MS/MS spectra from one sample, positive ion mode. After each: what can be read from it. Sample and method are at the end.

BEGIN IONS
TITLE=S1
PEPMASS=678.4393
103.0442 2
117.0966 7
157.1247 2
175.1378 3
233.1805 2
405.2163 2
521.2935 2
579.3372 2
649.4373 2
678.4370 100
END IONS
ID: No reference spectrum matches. Formula: undetermined. Small ions: 157.1247 C9H17O2+. Retention 7.9 min.

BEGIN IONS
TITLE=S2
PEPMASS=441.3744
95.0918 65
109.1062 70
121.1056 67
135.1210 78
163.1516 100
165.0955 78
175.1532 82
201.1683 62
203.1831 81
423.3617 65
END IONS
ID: Ion formula C30H49O2+; adduct and structure open. Some main peaks are unassigned, so the spectrum may be mixed. Retention 7.6 min.

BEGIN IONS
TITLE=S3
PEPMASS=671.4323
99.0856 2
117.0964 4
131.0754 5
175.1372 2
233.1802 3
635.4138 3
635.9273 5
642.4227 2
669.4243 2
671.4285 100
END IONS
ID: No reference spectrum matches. Formula: undetermined. Mass differences fit 2 H2O to 635.4138. Retention 7.7 min.

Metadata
Sample origin: Mus musculus
Instrument: impact
Health: Chagas disease (infected)
Infection phase: post
Extract: 50% methanol
Time: day 3 post-infection
Latitude and longitude as deposited: 32.84 N, 117.26 W
Method: LC-MS C18 positive ESI, maXis Impact
Material: feces
Treatment: Trypanosoma cruzi infection (CL+Luc)
